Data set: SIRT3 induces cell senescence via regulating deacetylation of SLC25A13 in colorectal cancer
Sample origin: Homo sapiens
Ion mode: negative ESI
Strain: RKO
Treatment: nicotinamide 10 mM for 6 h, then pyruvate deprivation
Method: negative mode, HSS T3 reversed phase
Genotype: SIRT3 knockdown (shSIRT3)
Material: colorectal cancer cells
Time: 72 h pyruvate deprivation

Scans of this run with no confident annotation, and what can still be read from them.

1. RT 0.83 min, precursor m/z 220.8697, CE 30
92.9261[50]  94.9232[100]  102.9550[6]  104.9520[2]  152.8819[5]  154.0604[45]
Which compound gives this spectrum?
Reads as inorganic or metal-containing ion.

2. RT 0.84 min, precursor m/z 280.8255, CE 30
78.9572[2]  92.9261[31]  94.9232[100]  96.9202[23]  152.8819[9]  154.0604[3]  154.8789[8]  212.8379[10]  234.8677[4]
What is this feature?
Reads as inorganic or metal-containing ion.

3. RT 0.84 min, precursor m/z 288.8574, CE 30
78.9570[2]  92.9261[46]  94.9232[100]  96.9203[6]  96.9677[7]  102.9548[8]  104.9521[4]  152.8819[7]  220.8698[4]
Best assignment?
Reads as inorganic or metal-containing ion.

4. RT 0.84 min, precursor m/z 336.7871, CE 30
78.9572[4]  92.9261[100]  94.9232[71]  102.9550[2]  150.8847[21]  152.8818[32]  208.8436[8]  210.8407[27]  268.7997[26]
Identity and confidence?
Reads as inorganic or metal-containing ion.

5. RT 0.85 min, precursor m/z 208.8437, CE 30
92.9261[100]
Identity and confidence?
Reads as inorganic or metal-containing ion. A better scan would help confirm this.

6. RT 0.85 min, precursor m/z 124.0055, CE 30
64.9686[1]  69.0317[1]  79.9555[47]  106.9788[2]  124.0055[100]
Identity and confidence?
Reads as inorganic or metal-containing ion. A better scan would help confirm this.

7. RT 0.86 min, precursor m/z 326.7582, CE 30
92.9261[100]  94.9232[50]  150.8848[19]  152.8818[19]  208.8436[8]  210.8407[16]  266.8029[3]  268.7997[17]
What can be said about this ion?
Reads as inorganic or metal-containing ion.

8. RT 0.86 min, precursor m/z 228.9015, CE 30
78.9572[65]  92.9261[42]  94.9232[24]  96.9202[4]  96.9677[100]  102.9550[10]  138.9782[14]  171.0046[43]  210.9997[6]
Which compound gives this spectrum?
Reads as inorganic or metal-containing ion. The spectrum may be mixed.

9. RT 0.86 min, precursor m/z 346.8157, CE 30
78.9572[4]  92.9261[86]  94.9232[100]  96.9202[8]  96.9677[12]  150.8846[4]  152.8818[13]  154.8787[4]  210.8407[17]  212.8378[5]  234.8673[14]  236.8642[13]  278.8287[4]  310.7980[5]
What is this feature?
Reads as inorganic or metal-containing ion.

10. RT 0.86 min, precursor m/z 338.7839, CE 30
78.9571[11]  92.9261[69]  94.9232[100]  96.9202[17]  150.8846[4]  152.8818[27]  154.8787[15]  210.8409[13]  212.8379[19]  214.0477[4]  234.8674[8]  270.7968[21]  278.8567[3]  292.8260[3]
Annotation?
Reads as inorganic or metal-containing ion.

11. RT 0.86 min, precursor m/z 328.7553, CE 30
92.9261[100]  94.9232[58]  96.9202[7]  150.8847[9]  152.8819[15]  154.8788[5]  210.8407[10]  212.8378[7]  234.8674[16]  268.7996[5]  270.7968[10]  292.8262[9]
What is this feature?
Reads as inorganic or metal-containing ion.

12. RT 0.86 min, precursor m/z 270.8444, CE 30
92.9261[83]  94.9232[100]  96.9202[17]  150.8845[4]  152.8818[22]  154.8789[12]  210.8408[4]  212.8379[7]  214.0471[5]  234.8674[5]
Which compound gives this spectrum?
Reads as inorganic or metal-containing ion. The spectrum may be mixed.

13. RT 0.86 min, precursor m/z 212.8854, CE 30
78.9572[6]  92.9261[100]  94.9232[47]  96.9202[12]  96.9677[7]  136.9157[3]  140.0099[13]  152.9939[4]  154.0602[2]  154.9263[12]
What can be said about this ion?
Reads as inorganic or metal-containing ion.

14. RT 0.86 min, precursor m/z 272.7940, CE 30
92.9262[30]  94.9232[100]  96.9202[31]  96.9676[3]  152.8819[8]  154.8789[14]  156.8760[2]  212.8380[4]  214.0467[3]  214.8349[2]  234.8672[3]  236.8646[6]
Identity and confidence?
Reads as inorganic or metal-containing ion. The spectrum may be mixed.

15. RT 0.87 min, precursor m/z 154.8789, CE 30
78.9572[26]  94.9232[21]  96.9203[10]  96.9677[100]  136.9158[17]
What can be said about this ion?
Reads as inorganic or metal-containing ion. The spectrum may be mixed.

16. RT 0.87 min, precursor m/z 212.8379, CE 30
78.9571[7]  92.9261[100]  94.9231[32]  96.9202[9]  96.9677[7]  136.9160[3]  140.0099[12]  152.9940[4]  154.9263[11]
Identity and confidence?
Reads as inorganic or metal-containing ion. The spectrum may be mixed.

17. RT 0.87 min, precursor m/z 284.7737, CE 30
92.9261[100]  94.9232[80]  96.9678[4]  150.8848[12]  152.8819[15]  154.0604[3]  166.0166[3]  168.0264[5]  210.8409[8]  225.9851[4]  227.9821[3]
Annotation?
Reads as inorganic or metal-containing ion.

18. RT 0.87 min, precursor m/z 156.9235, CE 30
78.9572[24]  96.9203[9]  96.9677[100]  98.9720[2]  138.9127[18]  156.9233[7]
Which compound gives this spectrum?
Reads as inorganic or metal-containing ion.

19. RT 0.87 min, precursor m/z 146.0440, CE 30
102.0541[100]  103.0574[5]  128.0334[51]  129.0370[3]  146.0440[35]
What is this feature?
Mass differences fit H2O to 128.0334, CO2 to 102.0541.

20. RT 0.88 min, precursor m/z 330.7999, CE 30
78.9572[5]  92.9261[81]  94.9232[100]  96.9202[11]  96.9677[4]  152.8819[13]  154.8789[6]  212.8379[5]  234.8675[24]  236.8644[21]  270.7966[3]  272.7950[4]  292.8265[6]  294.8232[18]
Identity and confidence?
Reads as inorganic or metal-containing ion.

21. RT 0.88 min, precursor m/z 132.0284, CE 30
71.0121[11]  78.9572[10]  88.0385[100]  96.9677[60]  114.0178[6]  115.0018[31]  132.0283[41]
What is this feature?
Mass differences fit NH3 to 115.0018, CO2 to 88.0385.

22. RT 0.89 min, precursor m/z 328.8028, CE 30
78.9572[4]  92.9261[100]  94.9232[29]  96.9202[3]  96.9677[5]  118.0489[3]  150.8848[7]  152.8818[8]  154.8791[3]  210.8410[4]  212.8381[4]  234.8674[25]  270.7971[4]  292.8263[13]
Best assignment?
Reads as inorganic or metal-containing ion.

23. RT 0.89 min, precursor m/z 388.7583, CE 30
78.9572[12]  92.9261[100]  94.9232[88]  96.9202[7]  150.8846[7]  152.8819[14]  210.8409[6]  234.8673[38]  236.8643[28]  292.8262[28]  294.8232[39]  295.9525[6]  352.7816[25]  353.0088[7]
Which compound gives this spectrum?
Reads as inorganic or metal-containing ion.

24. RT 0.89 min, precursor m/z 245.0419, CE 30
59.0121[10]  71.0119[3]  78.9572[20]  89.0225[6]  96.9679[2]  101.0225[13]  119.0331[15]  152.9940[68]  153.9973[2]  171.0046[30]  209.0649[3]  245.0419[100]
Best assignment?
Tentative composition C6H14O8P-.
Peaks: 152.9940 C3H6O5P- loss of C3H8O3; 171.0046 C3H8O6P- loss of C3H6O2; 245.0419 C6H14O8P- precursor

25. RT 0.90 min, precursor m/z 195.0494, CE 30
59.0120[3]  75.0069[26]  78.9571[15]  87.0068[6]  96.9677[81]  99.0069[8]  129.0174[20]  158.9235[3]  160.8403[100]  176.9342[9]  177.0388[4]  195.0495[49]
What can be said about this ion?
[M-H]- of C6H12O7; a weak lead is Gluconic acid, O=C(O)C(O)C(O)C(O)C(O)CO or something close to it. Some main peaks are unassigned, so the spectrum may be mixed. The spectrum may be mixed.

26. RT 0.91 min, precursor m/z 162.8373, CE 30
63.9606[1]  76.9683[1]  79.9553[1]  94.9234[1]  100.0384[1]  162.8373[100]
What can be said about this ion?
Reads as inorganic or metal-containing ion.

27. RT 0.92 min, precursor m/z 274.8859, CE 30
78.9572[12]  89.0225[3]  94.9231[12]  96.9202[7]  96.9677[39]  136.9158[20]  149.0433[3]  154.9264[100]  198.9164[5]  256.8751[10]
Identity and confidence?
Reads as inorganic or metal-containing ion.

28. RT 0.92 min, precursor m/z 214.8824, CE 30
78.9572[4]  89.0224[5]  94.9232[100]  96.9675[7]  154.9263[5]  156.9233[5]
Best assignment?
Reads as inorganic or metal-containing ion. The spectrum may be mixed.

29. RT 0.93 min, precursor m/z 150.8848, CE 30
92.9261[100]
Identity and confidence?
Reads as inorganic or metal-containing ion. A better scan would help confirm this.
